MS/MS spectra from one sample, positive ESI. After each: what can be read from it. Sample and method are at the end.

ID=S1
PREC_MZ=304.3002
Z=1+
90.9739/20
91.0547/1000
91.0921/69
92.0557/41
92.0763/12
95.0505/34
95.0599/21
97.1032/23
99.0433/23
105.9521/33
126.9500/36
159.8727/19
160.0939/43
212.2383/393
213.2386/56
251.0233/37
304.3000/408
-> [M]+ of C21H38N: Benzododecinium, CCCCCCCCCCCC[N+](C)(C)Cc1ccccc1, or an isomer much like it. This scan alone may not settle the call. RT = 1073 s.
Candidates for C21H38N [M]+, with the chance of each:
  Benzododecinium, CCCCCCCCCCCC[N+](C)(C)Cc1ccccc1 (0.90)
  something else (0.10)
Peaks:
  304.3000 precursor
  212.2383 C14H30N+
  91.0547 C7H7+

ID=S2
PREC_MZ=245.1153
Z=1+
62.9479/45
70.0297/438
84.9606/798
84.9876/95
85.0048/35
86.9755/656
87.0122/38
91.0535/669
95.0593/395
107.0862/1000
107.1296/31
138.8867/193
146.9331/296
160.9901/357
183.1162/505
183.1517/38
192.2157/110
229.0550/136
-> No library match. No formula scored well. By mass alone: 107.0862 C8H11+, 91.0535 C7H7+. Commonly read as 91.0535 (benzyl or tropylium), though other structures fit. RT = 1070 s

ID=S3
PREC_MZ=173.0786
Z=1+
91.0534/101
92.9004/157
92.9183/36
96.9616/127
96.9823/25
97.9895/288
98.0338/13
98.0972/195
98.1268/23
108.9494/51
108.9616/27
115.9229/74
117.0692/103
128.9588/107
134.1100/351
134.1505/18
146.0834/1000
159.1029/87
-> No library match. No formula scored well. RT = 1057 s

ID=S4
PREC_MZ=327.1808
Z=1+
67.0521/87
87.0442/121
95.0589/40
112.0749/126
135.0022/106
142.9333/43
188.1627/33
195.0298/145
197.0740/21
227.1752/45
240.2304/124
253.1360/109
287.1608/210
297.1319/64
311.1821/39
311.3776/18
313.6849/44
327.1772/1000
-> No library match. No formula scored well. By mass alone: 87.0442 C4H7O2+. RT = 1054 s

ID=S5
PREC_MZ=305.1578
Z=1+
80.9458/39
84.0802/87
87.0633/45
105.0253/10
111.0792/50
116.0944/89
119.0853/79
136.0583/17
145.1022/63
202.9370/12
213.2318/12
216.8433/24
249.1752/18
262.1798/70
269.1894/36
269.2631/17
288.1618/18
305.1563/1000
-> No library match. No formula scored well. By mass alone: 119.0853 C9H11+, 84.0802 C5H10N+. Commonly read as 84.0802 (lysine or pipecolate immonium), though other structures fit. RT = 1056 s

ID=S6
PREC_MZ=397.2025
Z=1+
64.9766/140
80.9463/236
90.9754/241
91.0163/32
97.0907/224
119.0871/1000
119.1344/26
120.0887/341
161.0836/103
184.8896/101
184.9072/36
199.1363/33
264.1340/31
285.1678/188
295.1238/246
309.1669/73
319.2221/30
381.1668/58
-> Ion formula probably C22H26FN4O2+. RT = 1073 s.
Peaks:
  295.1238 C18H16FN2O+
  161.0836 C5H10FN4O+
  119.0871 C6H12FO+

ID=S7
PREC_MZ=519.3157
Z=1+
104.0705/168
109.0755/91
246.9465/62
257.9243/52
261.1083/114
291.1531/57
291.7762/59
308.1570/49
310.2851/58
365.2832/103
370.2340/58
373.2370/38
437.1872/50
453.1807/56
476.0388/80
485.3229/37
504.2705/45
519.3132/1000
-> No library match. No formula scored well. By mass alone: 109.0755 C6H9N2+, 104.0705 C4H10NO2+. RT = 1081 s

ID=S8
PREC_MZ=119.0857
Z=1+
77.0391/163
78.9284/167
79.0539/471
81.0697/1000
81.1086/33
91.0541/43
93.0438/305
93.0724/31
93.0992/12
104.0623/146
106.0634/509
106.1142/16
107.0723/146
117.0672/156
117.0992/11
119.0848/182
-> Ion formula probably C9H11+. RT = 1073 s.
Peaks:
  119.0848 precursor
  104.0623 C8H8+•
  91.0541 C7H7+
  81.0697 C6H9+
  79.0539 C6H7+
  77.0391 C6H5+

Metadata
Organism: Homo sapiens
Mass spectrometer: 6540 Q-TOF LC/MS
Time: 16 h
Material: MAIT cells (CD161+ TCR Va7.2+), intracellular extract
Treatment: IL-12/IL-18 cytokines
Study: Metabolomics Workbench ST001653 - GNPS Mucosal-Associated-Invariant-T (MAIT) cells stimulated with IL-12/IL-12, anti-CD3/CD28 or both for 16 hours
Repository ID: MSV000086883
